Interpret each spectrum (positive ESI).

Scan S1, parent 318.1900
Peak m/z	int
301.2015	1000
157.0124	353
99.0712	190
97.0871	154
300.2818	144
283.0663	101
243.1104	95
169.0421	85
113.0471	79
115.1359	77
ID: Ion formula C15H28NO6+; adduct and structure open. A better scan would help confirm this. Much of the strong signal is not assigned to this ion. Eluted at 890 s.

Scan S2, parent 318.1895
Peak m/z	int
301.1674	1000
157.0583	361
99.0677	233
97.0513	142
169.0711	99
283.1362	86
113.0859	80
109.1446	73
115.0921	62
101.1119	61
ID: Best ion formula, uncertain: C15H28NO6+. A better scan would help confirm this. Eluted at 849 s.

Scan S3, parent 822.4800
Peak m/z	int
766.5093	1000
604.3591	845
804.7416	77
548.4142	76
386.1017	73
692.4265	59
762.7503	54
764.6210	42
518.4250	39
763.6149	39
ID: Best ion formula, uncertain: C48H69KN3O6+. This ion alone may not settle the call. Eluted at 874 s.

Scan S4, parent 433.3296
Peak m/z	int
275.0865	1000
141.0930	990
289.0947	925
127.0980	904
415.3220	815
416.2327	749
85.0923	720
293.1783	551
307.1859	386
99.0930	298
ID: Best ion formula, uncertain: C27H45O4+. Much of the strong signal is not assigned to this ion. Eluted at 855 s.

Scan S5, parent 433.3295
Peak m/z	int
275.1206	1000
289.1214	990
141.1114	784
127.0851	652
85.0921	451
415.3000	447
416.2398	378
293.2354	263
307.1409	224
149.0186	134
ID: Best ion formula, uncertain: C27H45O4+. A better scan would help confirm this. Much of the strong signal is not assigned to this ion. Eluted at 889 s.

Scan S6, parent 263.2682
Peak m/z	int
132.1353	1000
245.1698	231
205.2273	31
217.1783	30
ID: Best ion formula, uncertain: C14H35N2O2+. A better scan would help confirm this. Much of the strong signal is not assigned to this ion. Eluted at 856 s.

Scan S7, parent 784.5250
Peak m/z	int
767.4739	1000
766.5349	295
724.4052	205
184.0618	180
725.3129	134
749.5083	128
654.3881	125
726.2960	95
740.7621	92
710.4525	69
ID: Best ion formula, uncertain: C46H75NO7P+. A better scan would help confirm this. Eluted at 878 s.

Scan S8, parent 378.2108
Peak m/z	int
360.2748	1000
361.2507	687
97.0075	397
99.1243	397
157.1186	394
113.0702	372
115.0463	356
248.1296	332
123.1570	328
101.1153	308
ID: Low-mass fragments fit 113.0702 C5H9N2O+. Eluted at 895 s.

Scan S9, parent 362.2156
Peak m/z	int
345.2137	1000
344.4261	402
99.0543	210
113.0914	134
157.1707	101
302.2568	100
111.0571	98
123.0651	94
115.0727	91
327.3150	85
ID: Best ion formula, uncertain: C17H32NO7+. A better scan would help confirm this. (p = 0.90). Eluted at 861 s.
Peaks: 123.0651 C4H11O4+

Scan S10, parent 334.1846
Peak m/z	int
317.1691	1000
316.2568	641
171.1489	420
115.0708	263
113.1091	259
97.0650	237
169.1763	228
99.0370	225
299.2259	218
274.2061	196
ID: Low-mass fragments fit 171.1489 C9H19N2O+, 97.0650 C6H9O+. Eluted at 887 s.

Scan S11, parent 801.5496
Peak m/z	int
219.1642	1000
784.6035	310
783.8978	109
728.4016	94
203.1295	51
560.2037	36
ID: Best ion formula, uncertain: C48H73N4O6+. A better scan would help confirm this. Much of the strong signal is not assigned to this ion. Eluted at 869 s.

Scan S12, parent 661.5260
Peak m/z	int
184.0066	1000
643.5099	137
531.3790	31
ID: Best ion formula, uncertain: C36H74N2O6P+. A better scan would help confirm this. Eluted at 891 s.

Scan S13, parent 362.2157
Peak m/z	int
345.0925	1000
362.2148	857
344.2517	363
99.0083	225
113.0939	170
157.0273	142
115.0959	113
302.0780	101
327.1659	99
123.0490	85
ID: Ion formula C17H32NO7+; adduct and structure open. A better scan would help confirm this. Eluted at 813 s.

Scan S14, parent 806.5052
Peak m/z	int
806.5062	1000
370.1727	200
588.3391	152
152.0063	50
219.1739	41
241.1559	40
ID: Tentatively CC(C)Cc1cc(Cn2c(=O)n(Cc3cc(CC(C)C)c(O)c(C(C)(C)C)c3)c(=O)n(Cc3cc(CC(C)C)c(O)c(C(C)(C)C)c3)c2=O)cc(C(C)(C)C)c1O or a related isomer (C48H69N3O6, [M+Na]+). Likely class: Benzene and substituted derivatives. (p = 0.51). Eluted at 871 s.
Chance of each structure for C48H69N3O6 [M+Na]+: Irganox 3114, CC(C)(C)c1cc(Cn2c(=O)n(Cc3cc(C(C)(C)C)c(O)c(C(C)(C)C)c3)c(=O)n(Cc3cc(C(C)(C)C)c(O)c(C(C)(C)C)c3)c2=O)cc(C(C)(C)C)c1O, p=30%; CC(C)Cc1cc(Cn2c(=O)n(Cc3cc(CC(C)C)c(O)c(C(C)(C)C)c3)c(=O)n(Cc3cc(CC(C)C)c(O)c(C(C)(C)C)c3)c2=O)cc(C(C)(C)C)c1O, p=3%; other, p=67%
Peaks: 806.5062 C48H69N3NaO6+ precursor; 588.3391 C33H47N3NaO5+; 370.1727 C18H25N3NaO4+; 241.1559 C15H22NaO+; 219.1739 C15H23O+; 152.0063 C3H3N3NaO3+

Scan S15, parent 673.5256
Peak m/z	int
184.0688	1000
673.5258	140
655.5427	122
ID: Ion formula C37H74N2O6P+; adduct and structure open. Eluted at 846 s.

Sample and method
Mass spectrometer: LTQ Velos ETD
Method: LC-MS/MS lipidomics, positive mode
Run type: pooled QC
Project: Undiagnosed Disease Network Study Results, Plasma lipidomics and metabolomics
